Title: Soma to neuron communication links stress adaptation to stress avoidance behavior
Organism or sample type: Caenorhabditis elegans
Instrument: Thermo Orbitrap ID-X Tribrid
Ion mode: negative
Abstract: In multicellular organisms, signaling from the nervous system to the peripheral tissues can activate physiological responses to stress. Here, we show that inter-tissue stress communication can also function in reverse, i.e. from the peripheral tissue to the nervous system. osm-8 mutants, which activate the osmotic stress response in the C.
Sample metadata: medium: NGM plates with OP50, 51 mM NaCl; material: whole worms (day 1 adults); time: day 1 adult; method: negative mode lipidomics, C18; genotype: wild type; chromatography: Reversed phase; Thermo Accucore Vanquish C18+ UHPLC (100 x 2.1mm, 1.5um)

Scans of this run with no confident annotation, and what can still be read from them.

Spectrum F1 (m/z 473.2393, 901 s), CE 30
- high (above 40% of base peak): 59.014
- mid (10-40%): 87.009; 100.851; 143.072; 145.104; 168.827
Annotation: Ion formula probably C23H37O10-. A better scan would help confirm this. The spectrum may be mixed.
Assigned peaks: m/z 59.014 C2H3O2- | m/z 87.009 C3H3O3- | m/z 143.072 C7H11O3-

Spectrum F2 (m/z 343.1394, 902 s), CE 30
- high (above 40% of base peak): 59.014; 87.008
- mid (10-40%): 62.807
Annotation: The ion is C16H23O8-. The spectrum may be mixed.
Assigned peaks: m/z 59.014 C2H3O2- | m/z 87.008 C3H3O3-

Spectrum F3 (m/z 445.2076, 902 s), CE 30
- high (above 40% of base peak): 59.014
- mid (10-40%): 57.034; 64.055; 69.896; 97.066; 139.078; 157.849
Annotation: Ion formula probably C21H33O10-. The spectrum may be mixed.
Assigned peaks: m/z 57.034 C3H5O- | m/z 59.014 C2H3O2- | m/z 97.066 C6H9O-

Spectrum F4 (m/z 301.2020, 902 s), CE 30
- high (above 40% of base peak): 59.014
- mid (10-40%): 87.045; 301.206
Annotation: Ion formula probably C16H29O5-. The spectrum may be mixed.
Assigned peaks: m/z 59.014 C2H3O2- | m/z 87.045 C4H7O2-

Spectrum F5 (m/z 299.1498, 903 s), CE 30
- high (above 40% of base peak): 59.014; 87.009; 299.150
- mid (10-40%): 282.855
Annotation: Ion formula probably C15H23O6-. The spectrum may be mixed.
Assigned peaks: m/z 59.014 C2H3O2- | m/z 87.009 C3H3O3- | m/z 299.150 C15H23O6- (precursor)

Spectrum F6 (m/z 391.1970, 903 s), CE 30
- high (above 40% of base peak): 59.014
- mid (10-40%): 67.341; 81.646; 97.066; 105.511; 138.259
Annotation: Ion formula probably C18H31O9-. The spectrum may be mixed.
Assigned peaks: m/z 59.014 C2H3O2- | m/z 97.066 C6H9O-

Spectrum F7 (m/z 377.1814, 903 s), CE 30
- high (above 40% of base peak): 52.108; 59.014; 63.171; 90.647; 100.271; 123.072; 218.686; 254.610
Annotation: The ion is C17H29O9-. A better scan would help confirm this. Some main peaks are unassigned, so the spectrum may be mixed. The spectrum may be mixed.

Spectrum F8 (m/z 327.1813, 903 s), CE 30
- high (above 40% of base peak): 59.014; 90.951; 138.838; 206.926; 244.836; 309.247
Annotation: Ion formula probably C17H27O6-. A better scan would help confirm this. The spectrum may be mixed.

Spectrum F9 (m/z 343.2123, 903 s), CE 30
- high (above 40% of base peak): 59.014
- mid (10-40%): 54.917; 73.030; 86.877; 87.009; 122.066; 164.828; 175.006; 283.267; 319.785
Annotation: Ion formula probably C18H31O6-. The spectrum may be mixed.
Assigned peaks: m/z 59.014 C2H3O2- | m/z 73.030 C3H5O2- | m/z 87.009 C3H3O3-

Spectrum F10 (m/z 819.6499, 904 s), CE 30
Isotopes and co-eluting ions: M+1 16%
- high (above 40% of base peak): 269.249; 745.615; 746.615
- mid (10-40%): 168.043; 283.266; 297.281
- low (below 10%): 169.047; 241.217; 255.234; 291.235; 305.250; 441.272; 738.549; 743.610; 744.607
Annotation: Ion formula probably C45H90N2O8P-. What was isolated is the M+2 isotope of that ion.

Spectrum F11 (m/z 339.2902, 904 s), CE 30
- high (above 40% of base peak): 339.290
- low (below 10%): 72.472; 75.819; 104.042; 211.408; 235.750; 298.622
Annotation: Ion formula probably C21H39O3-. A better scan would help confirm this. The spectrum may be mixed.

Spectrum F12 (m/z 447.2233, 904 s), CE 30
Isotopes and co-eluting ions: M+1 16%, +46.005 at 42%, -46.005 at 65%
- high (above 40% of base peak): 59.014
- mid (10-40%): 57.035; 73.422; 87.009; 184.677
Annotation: The ion is C21H35O10-.
Assigned peaks: m/z 57.035 C3H5O- | m/z 59.014 C2H3O2- | m/z 87.009 C3H3O3-

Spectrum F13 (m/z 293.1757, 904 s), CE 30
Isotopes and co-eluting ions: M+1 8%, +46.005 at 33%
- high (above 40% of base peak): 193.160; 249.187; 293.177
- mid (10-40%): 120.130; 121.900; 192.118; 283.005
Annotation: The ion is C17H25O4-. A better scan would help confirm this.

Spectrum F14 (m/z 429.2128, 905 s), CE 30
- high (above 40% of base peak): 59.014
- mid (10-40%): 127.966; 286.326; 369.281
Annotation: Ion formula probably C21H33O9-. A better scan would help confirm this. The spectrum may be mixed.
Assigned peaks: m/z 59.014 C2H3O2-

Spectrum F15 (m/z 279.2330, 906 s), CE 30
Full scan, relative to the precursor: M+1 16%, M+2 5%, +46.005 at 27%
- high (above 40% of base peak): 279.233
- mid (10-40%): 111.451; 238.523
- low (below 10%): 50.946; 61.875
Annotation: Ion formula probably C18H31O2-. This ion alone may not settle the call.

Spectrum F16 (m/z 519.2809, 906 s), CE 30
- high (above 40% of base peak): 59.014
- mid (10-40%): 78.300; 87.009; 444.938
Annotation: Ion formula probably C25H43O11-. This ion alone may not settle the call. The spectrum may be mixed.
Assigned peaks: m/z 59.014 C2H3O2- | m/z 87.009 C3H3O3-
